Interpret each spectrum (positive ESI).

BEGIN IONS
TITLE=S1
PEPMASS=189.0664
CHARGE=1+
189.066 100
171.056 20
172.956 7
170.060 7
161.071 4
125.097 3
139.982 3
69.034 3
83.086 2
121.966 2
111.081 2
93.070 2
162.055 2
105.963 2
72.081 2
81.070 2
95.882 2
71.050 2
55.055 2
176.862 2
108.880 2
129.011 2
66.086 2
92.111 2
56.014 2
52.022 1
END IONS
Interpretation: Ion formula probably C10H9N2O2+. Observed at 112 s.
Peak assignments: 189.066 C10H9N2O2+ precursor; 171.056 C10H7N2O+; 162.055 C9H8NO2+; 161.071 C9H9N2O+; 93.070 C7H9+; 69.034 C4H5O+

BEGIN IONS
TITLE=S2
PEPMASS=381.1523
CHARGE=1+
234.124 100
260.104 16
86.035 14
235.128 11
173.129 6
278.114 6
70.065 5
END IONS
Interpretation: By mass alone: 173.129 C8H17N2O2+, 70.065 C4H8N+. Ranked ion formulas (unconfirmed): C15H21N6O6+ (82% of fragment height). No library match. Observed at 126 s.

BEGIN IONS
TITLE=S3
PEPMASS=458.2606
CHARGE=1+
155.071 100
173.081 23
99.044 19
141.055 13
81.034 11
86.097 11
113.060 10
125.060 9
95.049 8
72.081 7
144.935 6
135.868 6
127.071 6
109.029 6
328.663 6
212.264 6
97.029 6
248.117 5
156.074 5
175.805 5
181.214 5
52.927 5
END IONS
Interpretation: Ion C19H40NO11+, likely [M+NH4]+ of C19H36O11; structure open. Class: Organooxygen compounds. Observed at 133 s.
Candidates for C19H36O11 [M+NH4]+, with the chance of each: COCC1OC(OC2(COC)OC(CO)C(OC)C2OC)C(OC)C(OC)C1OC 18%; COCC1OC(O)C(OC)C(OC)C1OC1OC(COC)C(OC)C(OC)C1OC 10%; COCC1OC(OC2C(COC)OC(OC)C(OC)C2OC)C(OC)C(OC)C1O 6%; COCC1OC(COC)(OC2OC(OC)C(OC)C(OC)C2OC)C(OC)C1OC 5%; COCC1OC(COC)(OC2OC(CO)C(OC)C(OC)C2OC)C(OC)C1OC 5%; none of these 56%
Peak assignments: 173.081 C8H13O4+; 155.071 C8H11O3+; 141.055 C7H9O3+; 125.060 C7H9O2+; 113.060 C6H9O2+; 109.029 C6H5O2+; 99.044 C5H7O2+; 97.029 C5H5O2+; 95.049 C6H7O+; 81.034 C5H5O+

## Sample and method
Organism: Homo sapiens
Acquired on: Q Exactive
Preparation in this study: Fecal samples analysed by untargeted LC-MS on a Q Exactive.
Sample metadata: clinical group: inflammatory bowel disease; material: feces
Dataset: IBD Stool Samples Metabolomics
Repository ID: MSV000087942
